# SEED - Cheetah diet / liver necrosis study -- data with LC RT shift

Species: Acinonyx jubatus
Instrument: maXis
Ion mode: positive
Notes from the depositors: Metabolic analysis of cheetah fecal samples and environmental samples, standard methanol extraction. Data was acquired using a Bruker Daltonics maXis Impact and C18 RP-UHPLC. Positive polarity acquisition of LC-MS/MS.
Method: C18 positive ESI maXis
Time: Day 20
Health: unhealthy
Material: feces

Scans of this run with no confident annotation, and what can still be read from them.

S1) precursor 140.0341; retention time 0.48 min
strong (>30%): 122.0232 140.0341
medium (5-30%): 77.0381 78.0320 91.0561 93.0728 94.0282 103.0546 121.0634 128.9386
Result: Ion C6H6NO3+, likely [M+H]+ of C6H5NO3; structure open.

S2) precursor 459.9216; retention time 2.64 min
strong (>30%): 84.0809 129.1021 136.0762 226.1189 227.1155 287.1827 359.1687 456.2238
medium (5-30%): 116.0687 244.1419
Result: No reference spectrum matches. Formula: undetermined. Fragments with one fitting formula: 136.0762 C8H10NO+, 129.1021 C6H13N2O+, 84.0809 C5H10N+. Possible markers: 136.0762 (tyrosine immonium), 84.0809 (lysine or pipecolate immonium).

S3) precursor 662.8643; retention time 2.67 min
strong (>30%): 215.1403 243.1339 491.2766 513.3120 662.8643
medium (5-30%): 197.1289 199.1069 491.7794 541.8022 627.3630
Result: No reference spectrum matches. Formula: undetermined.

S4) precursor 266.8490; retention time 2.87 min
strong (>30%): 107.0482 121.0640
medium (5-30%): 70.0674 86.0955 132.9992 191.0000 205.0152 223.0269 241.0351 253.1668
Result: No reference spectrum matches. Formula: undetermined.

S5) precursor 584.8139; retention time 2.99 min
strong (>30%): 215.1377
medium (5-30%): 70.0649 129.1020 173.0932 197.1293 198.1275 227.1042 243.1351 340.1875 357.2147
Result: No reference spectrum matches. Formula: undetermined. Fragments with one fitting formula: 70.0649 C4H8N+. Possible markers: 70.0649 (proline immonium).

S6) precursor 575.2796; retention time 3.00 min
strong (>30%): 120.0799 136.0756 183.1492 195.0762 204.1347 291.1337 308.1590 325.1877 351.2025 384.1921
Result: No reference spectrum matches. Formula: undetermined. Fragments with one fitting formula: 136.0756 C8H10NO+, 120.0799 C8H10N+. Possible markers: 136.0756 (tyrosine immonium), 120.0799 (phenylalanine immonium).

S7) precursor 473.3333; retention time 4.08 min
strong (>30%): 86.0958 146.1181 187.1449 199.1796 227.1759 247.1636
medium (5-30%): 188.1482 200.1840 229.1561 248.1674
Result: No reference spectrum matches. Formula: undetermined. Fragments with one fitting formula: 146.1181 C7H16NO2+, 86.0958 C5H12N+. Possible markers: 86.0958 (leucine or isoleucine immonium).

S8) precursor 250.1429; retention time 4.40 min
strong (>30%): 105.0692 [C8H9+] 120.0799 [C8H10N+]
medium (5-30%): 72.0815 [C4H10N+] 79.0535 [C6H7+] 91.0546 [C7H7+] 103.0530 104.0585 106.0714 166.0832
weak (<5%): 170.9520
Result: Ion formula probably C14H20NO3+.
